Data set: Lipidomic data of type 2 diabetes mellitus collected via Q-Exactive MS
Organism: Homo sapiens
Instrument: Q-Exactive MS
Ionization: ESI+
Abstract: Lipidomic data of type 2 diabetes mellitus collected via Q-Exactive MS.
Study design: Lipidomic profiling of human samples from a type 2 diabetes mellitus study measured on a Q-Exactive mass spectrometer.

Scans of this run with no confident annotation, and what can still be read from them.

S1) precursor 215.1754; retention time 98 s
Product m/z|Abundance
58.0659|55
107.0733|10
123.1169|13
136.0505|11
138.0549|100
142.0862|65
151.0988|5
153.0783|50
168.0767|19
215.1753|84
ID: Composition C11H23N2O2+; not identified further. This scan alone may not settle the call.

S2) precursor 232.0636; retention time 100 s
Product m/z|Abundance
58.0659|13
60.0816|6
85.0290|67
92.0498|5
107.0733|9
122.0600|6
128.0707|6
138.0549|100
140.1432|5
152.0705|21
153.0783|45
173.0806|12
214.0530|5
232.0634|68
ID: Tentatively 3,4-dimethoxy-2-(methylsulfonylmethyl)pyridine, COc1ccnc(CS(C)(=O)=O)c1OC (C9H13NO4S, [M+H]+). Likely class: Pyridines and derivatives. Confidence 0.54.
Assigned peaks: 58.0659 = C3H8N+ loss of C6H6O4S | 60.0816 = C3H10N+ loss of C6H4O4S | 85.0290 = C4H5O2+ loss of C5H9NO2S | 92.0498 = C6H6N+ loss of C3H8O4S | 122.0600 = C7H8NO+ loss of C2H6O3S | 128.0707 = C6H10NO2+ loss of C3H4O2S | 138.0549 = C7H8NO2+ loss of C2H6O2S | 152.0705 = C8H10NO2+ loss of CH4O2S | 153.0783 = C8H11NO2+• | 173.0806 = C8H13O4+ loss of CHNS | 214.0530 = C9H12NO3S+ loss of H2O | 232.0634 = C9H14NO4S+ (precursor)
Chance of each structure for C9H13NO4S [M+H]+: 3,4-dimethoxy-2-(methylsulfonylmethyl)pyridine, COc1ccnc(CS(C)(=O)=O)c1OC: 54% | none of these: 46%

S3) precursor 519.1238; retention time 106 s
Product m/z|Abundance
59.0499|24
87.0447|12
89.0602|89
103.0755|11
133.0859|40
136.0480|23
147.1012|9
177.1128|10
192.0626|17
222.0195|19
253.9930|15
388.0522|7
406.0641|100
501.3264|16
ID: By mass alone: 133.0859 C6H13O3+, 103.0755 C5H11O2+, 89.0602 C4H9O2+, 87.0447 C4H7O2+. Possible markers: 133.0859 (polyethylene glycol unit), 89.0602 (polyethylene glycol unit).

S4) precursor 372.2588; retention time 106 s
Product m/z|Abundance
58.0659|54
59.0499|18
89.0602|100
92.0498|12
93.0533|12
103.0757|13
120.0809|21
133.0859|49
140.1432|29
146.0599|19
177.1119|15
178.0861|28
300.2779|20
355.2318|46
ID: Ion formula probably C16H38NO8+. Confidence 0.53.
Assigned peaks: 58.0659 = C3H8N+ | 59.0499 = C3H7O+ | 89.0602 = C4H9O2+ | 92.0498 = C6H6N+ | 103.0757 = C5H11O2+ | 120.0809 = C8H10N+ | 133.0859 = C6H13O3+ | 140.1432 = C9H18N+ | 146.0599 = C9H8NO+ | 177.1119 = C8H17O4+ loss of C8H21NO4 | 178.0861 = C10H12NO2+ loss of C6H26O6

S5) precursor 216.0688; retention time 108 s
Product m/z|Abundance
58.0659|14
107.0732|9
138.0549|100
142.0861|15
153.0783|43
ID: Tentatively 3,4-dimethoxy-2-(methylsulfinylmethyl)pyridine, COc1ccnc(CS(C)=O)c1OC (C9H13NO3S, [M+H]+). Likely class: Pyridines and derivatives. Confidence 0.59.
Assigned peaks: 58.0659 = C3H8N+ loss of C6H6O3S | 138.0549 = C7H8NO2+ loss of C2H6OS | 142.0861 = C7H12NO2+ loss of C2H2OS | 153.0783 = C8H11NO2+•
Chance of each structure for C9H13NO3S [M+H]+: 3,4-dimethoxy-2-(methylsulfinylmethyl)pyridine, COc1ccnc(CS(C)=O)c1OC: 59% | none of these: 41%

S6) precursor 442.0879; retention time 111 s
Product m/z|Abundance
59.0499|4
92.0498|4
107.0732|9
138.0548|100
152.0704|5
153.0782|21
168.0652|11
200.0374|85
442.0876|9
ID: C18H18F2N3O6S+; most likely C18H17F2N3O6S as [M+H]+. No structure assigned. Confidence 0.77.
Assigned peaks: 59.0499 = C3H7O+ | 92.0498 = C6H6N+ | 138.0548 = C7H8NO2+ | 152.0704 = C8H10NO2+ | 153.0782 = C8H11NO2+• | 442.0876 = C18H18F2N3O6S+ (precursor)

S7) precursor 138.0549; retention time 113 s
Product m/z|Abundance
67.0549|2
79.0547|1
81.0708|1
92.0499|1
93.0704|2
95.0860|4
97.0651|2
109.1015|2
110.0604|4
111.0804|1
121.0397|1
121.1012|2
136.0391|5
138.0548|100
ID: Composition C7H8NO2+; not identified further.

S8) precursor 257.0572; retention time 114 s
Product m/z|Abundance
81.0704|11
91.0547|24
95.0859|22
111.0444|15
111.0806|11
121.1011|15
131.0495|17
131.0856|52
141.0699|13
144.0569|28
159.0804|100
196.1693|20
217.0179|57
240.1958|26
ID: Losses from the precursor: H3PO4 to 159.0804. By mass alone: 131.0856 C10H11+, 121.1011 C9H13+, 111.0806 C7H11O+, 111.0444 C6H7O2+, 95.0859 C7H11+, 91.0547 C7H7+, 81.0704 C6H9+. Possible markers: 91.0547 (benzyl or tropylium).

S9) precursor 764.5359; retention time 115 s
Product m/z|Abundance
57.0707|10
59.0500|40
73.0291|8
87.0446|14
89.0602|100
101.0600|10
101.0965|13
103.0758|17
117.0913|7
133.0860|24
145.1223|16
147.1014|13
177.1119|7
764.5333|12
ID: By mass alone: 145.1223 C8H17O2+, 133.0860 C6H13O3+, 117.0913 C6H13O2+, 103.0758 C5H11O2+, 101.0965 C6H13O+, 101.0600 C5H9O2+, 89.0602 C4H9O2+, 87.0446 C4H7O2+, 73.0291 C3H5O2+. Possible markers: 133.0860 (polyethylene glycol unit), 89.0602 (polyethylene glycol unit).

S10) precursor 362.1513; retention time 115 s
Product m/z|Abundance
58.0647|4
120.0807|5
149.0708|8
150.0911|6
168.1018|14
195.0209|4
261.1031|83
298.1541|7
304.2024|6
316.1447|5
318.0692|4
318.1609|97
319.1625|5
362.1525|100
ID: Likely Levofloxacin, CC1COc2c(N3CCN(C)CC3)c(F)cc3c(=O)c(C(=O)O)cn1c23 (C18H20FN3O4, [M+H]+).

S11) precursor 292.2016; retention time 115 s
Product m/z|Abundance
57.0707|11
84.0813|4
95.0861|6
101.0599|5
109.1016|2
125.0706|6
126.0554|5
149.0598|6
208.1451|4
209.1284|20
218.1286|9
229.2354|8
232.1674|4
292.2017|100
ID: C16H26N3O2+; most likely C16H25N3O2 as [M+H]+. No structure assigned. Likely class: Organonitrogen compounds. Confidence 0.90.
Assigned peaks: 57.0707 = C4H9+ | 84.0813 = C5H10N+ | 95.0861 = C7H11+ loss of C9H15N3O2 | 101.0599 = C5H9O2+ loss of C11H17N3 | 109.1016 = C8H13+ loss of C8H13N3O2 | 125.0706 = C6H9N2O+ loss of C10H17NO | 126.0554 = C6H8NO2+ loss of C10H18N2 | 149.0598 = C9H9O2+ loss of C7H17N3 | 208.1451 = C11H18N3O+ loss of C5H8O | 209.1284 = C11H17N2O2+ loss of C5H9N | 218.1286 = C12H16N3O+ loss of C4H10O | 292.2017 = C16H26N3O2+ (precursor)
Chance of each structure for C16H25N3O2 [M+H]+: Cc1cnc(NC(=O)C(C)(C)C)cc1NC(=O)C(C)(C)C (in silico): 9% | Cc1cc(NC(=O)C(C)(C)C)ncc1NC(=O)C(C)(C)C: 3% | none of these: 88%

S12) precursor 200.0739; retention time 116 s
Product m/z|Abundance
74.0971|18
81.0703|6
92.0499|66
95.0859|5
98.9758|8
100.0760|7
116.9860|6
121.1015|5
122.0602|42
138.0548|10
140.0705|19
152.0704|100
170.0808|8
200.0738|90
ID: Likely 3,4-dimethoxy-2-(methylsulfanylmethyl)pyridine, COc1ccnc(CSC)c1OC (C9H13NO2S, [M+H]+). Confidence 0.80.
Assigned peaks: 81.0703 = C6H9+ loss of C3H5NO2S | 92.0499 = C6H6N+ loss of C3H8O2S | 95.0859 = C7H11+ loss of C2H3NO2S | 100.0760 = C5H10NO+ loss of C4H4OS | 121.1015 = C9H13+ loss of HNO2S | 122.0602 = C7H8NO+ loss of C2H6OS | 138.0548 = C7H8NO2+ (*c1nccc(OC)c1OC) | 140.0705 = C7H10NO2+ (*c1nccc(OC)c1OC) | 152.0704 = C8H10NO2+ loss of CH4S | 200.0738 = C9H14NO2S+ (precursor)
Chance of each structure for C9H13NO2S [M+H]+: 3,4-dimethoxy-2-(methylsulfanylmethyl)pyridine, COc1ccnc(CSC)c1OC: 80% | none of these: 20%

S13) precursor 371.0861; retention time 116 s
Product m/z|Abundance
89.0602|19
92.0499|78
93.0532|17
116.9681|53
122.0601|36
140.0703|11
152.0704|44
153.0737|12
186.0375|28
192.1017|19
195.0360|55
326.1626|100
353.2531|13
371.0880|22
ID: By mass alone: 122.0601 C7H8NO+, 92.0499 C6H6N+, 89.0602 C4H9O2+. Possible markers: 89.0602 (polyethylene glycol unit).

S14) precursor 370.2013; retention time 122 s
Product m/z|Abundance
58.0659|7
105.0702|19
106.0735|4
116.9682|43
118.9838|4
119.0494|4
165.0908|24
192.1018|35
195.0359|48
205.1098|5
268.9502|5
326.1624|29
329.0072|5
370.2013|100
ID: Composition C22H28NO4+; not identified further.

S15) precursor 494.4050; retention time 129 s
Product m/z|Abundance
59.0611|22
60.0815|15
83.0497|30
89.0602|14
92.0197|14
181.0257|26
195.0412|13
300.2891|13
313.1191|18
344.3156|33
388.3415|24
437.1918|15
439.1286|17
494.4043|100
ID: Ion formula probably C26H56NO7+.

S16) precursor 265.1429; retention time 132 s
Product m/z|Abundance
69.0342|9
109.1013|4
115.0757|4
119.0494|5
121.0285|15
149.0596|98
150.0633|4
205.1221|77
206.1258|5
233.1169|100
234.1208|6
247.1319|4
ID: C15H21O4+; most likely C15H20O4 as [M+H]+. No structure assigned. Likely class: Organooxygen compounds. Confidence 0.99.
Assigned peaks: 69.0342 = C4H5O+ loss of C11H16O3 | 109.1013 = C8H13+ loss of C7H8O4 | 115.0757 = C6H11O2+ loss of C9H10O2 | 119.0494 = C8H7O+ loss of C7H14O3 | 121.0285 = C7H5O2+ loss of C8H16O2 | 149.0596 = C9H9O2+ loss of C6H12O2 | 205.1221 = C13H17O2+ loss of C2H4O2
Chance of each structure for C15H20O4 [M+H]+: methyl 6-(4-ethoxyphenyl)-6-oxohexanoate, CCOc1ccc(C(=O)CCCCC(=O)OC)cc1: 44% | none of these: 56%

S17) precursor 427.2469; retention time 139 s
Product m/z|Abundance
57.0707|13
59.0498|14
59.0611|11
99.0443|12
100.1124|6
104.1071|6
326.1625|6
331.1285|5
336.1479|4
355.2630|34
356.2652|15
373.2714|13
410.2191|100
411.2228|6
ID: By mass alone: 104.1071 C5H14NO+, 100.1124 C6H14N+, 99.0443 C5H7O2+, 59.0498 C3H7O+.

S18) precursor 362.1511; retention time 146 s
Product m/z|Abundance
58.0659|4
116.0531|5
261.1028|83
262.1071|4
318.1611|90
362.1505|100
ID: Composition C18H21FN3O4+; not identified further.

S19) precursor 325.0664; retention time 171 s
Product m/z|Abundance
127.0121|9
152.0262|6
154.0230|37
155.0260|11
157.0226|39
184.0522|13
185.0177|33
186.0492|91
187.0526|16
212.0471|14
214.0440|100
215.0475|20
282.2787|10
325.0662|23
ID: Tentative formulas, best first: C13H13N2O8+ (score 0.60, explains 60%). The first would be C13H12N2O8 as [M+H]+.

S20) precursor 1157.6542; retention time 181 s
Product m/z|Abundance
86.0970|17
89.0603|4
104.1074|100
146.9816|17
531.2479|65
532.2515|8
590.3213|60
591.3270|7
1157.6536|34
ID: Ion formula probably C60H100N2NaO14P2+. Confidence 0.82.
Assigned peaks: 86.0970 = C5H12N+ | 104.1074 = C5H14NO+ | 146.9816 = C2H5NaO4P+ | 1157.6536 = C60H100N2NaO14P2+ (precursor)

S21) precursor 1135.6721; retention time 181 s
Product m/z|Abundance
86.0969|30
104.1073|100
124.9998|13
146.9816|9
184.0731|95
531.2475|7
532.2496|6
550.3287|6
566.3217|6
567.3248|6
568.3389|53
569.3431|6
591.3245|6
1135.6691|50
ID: Ion formula probably C60H101N2O14P2+. Likely class: Glycerophospholipids. Confidence 0.81.
Assigned peaks: 86.0969 = C5H12N+ | 104.1073 = C5H14NO+ | 124.9998 = C2H6O4P+ | 184.0731 = C5H15NO4P+ | 1135.6691 = C60H101N2O14P2+ (precursor)

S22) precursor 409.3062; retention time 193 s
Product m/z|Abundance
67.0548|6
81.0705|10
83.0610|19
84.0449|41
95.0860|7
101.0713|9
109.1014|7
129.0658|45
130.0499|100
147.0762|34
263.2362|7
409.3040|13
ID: A weak lead: FA 18:2 amide of glutamine, C23H40N2O4, [M+H]+. Confidence 0.55.
Assigned peaks: 67.0548 = C5H7+ | 81.0705 = C6H9+ | 83.0610 = C4H7N2+ | 84.0449 = C4H6NO+ | 95.0860 = C7H11+ | 101.0713 = C4H9N2O+ | 109.1014 = C8H13+ | 129.0658 = C5H9N2O2+ | 130.0499 = C5H8NO3+ | 147.0762 = C5H11N2O3+ | 409.3040 = C23H41N2O4+ (precursor)

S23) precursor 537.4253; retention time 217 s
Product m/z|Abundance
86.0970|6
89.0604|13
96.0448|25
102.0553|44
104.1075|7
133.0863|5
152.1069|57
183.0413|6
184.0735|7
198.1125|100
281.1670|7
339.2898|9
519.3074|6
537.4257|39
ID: Tentative formulas, best first: C31H57N2O5+ (score 0.67, explains 70%). If C31H57N2O5+: peaks explained: 339.2898 C21H39O3+, 198.1125 C10H16NO3+, 183.0413 C7H7N2O4+, 152.1069 C9H14NO+, 104.1075 C5H14NO+, 102.0553 C4H8NO2+, 96.0448 C5H6NO+, 86.0970 C5H12N+.

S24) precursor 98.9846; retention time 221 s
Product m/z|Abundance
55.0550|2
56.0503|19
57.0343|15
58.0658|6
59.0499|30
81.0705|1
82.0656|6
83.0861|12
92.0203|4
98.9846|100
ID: Unknown.

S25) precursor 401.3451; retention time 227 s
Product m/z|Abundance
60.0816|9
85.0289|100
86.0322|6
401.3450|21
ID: Ion formula probably C23H46NO4+. Likely class: Fatty Acyls. The selected precursor is its M+1 isotope peak. Confidence 0.88.

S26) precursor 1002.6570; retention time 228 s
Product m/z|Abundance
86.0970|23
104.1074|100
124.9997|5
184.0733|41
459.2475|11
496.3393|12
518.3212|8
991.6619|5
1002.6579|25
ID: By mass alone: 104.1074 C5H14NO+, 86.0970 C5H12N+. Possible markers: 104.1074 (choline).

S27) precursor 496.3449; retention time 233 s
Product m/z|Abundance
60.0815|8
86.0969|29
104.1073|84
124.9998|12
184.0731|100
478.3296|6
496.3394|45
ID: By mass alone: 104.1073 C5H14NO+, 86.0969 C5H12N+. Possible markers: 104.1073 (choline). Tentative formulas, best first: C28H50NO4S+ (score 0.47, explains 64%).

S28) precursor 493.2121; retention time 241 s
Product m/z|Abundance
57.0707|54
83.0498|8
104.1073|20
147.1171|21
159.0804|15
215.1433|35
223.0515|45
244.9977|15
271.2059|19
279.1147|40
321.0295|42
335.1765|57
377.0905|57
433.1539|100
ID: By mass alone: 147.1171 C11H15+, 104.1073 C5H14NO+, 83.0498 C5H7O+. Possible markers: 104.1073 (choline).

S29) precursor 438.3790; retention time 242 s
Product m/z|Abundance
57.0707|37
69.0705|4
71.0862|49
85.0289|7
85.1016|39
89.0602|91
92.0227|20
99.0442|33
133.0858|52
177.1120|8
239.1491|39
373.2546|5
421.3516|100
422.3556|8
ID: C23H52NO6+; most likely C23H48O6 as [M+NH4]+. No structure assigned. Likely class: Organooxygen compounds. Confidence 0.96.
Assigned peaks: 57.0707 = C4H9+ | 69.0705 = C5H9+ | 71.0862 = C5H11+ | 85.0289 = C4H5O2+ | 85.1016 = C6H13+ | 99.0442 = C5H7O2+ | 239.1491 = C10H23O6+ loss of C13H29N
Chance of each structure for C23H48O6 [M+NH4]+: 2-[2-[2-[2-(2-tridecoxyethoxy)ethoxy]ethoxy]ethoxy]ethanol, CCCCCCCCCCCCCOCCOCCOCCOCCOCCO: 30% | none of these: 70%
